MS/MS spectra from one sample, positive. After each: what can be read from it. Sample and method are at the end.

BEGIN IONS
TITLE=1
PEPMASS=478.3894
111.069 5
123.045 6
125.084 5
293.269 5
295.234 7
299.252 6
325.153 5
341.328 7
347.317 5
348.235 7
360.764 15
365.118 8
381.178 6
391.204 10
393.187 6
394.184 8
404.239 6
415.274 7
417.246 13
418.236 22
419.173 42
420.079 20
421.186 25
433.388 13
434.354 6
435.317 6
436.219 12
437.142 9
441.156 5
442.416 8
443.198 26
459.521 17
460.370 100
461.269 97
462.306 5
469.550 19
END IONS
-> Tentative composition C29H52NO4+. A better scan would help confirm this. Retention time: 27.5 min.

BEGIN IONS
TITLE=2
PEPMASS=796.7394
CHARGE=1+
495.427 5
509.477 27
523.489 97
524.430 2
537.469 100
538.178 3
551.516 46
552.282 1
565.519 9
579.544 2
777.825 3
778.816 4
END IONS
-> Tentative composition C49H98NO6+. A better scan would help confirm this. Retention time: 27.6 min.

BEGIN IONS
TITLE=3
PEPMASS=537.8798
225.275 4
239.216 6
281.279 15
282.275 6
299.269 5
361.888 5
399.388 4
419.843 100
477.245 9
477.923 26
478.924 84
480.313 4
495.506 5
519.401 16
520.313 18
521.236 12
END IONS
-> Reads as inorganic or metal-containing ion. A better scan would help confirm this. Confidence 0.78. Retention time: 27.1 min.

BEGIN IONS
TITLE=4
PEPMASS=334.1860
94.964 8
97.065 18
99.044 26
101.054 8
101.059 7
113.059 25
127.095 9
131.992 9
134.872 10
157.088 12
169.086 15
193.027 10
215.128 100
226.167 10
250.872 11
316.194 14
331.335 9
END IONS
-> By mass alone: 113.059 C6H9O2+, 99.044 C5H7O2+, 97.065 C6H9O+. Formula candidates: C15H28NO7+ (score 0.45, explains 47%). Retention time: 27.3 min.

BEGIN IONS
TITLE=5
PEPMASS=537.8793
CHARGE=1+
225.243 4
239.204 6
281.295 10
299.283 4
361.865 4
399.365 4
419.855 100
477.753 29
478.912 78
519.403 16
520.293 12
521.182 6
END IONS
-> Reads as inorganic or metal-containing ion. A better scan would help confirm this. Confidence 0.78. Retention time: 27.3 min.

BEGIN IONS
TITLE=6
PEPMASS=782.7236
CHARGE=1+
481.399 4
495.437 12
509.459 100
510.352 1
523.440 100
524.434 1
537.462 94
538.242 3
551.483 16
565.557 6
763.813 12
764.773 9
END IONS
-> Ion formula C48H96NO6+; adduct and structure open. Some main peaks are unassigned, so the spectrum may be mixed. Retention time: 27.6 min.

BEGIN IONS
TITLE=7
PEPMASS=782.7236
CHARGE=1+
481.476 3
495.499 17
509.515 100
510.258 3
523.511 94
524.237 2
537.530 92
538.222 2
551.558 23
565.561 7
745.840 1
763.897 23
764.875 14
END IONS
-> Tentative composition C48H96NO6+. Retention time: 27.4 min.

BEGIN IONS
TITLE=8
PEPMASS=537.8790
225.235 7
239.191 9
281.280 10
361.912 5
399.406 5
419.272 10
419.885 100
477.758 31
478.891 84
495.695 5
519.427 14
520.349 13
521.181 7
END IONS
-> Reads as inorganic or metal-containing ion. Confidence 0.80. Retention time: 27.6 min.

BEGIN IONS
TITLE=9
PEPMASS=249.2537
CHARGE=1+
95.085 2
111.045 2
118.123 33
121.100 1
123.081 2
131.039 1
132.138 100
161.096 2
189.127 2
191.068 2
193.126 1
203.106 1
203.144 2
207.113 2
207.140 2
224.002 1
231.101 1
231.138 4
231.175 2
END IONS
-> By mass alone: 132.138 C7H18NO+, 118.123 C6H16NO+. Retention time: 27.5 min.

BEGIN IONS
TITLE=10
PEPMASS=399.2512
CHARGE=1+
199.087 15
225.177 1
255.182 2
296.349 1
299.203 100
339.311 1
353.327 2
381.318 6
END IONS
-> Ion formula C18H40O7P+; adduct and structure open. A better scan would help confirm this. Some main peaks are unassigned, so the spectrum may be mixed. Retention time: 27.2 min.

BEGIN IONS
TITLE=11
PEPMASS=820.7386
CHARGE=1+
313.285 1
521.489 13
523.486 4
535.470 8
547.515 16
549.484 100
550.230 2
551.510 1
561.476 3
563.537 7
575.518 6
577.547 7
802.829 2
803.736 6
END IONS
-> Ion formula C51H98NO6+; adduct and structure open. Retention time: 27.4 min.

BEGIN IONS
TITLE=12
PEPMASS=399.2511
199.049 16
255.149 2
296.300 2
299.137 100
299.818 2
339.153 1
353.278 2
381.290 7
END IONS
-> Ion formula C18H40O7P+; adduct and structure open. A better scan would help confirm this. Some main peaks are unassigned, so the spectrum may be mixed. Retention time: 27.5 min.

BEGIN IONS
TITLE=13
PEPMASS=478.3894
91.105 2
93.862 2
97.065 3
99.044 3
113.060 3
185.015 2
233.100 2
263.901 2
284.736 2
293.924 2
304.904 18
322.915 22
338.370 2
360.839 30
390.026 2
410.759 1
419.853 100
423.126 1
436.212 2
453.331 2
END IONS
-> Tentative composition C29H52NO4+. A better scan would help confirm this. Some main peaks are unassigned, so the spectrum may be mixed. Retention time: 27.5 min.

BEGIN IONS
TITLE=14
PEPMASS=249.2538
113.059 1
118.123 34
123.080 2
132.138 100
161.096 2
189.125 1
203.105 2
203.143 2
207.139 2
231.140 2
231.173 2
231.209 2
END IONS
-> By mass alone: 132.138 C7H18NO+, 118.123 C6H16NO+. Retention time: 27.2 min.

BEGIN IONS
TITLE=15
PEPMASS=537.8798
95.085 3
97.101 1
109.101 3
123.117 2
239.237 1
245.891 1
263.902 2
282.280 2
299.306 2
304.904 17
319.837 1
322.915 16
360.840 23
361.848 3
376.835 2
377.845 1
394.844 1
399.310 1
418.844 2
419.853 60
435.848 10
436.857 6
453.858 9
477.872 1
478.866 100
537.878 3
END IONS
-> Reads as inorganic or metal-containing ion. Confidence 0.80. Retention time: 27.1 min.

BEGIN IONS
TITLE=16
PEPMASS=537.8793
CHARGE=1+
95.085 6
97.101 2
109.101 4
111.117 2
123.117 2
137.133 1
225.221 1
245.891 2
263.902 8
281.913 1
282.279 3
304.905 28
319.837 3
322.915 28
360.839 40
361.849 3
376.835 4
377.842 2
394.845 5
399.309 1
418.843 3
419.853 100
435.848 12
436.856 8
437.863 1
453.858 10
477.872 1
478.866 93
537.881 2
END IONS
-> Reads as inorganic or metal-containing ion. Confidence 0.80. Retention time: 27.3 min.

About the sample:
Acquired on: LTQ Velos ETD
Method: LC-MS/MS lipidomics positive mode
Run type: blank
Study: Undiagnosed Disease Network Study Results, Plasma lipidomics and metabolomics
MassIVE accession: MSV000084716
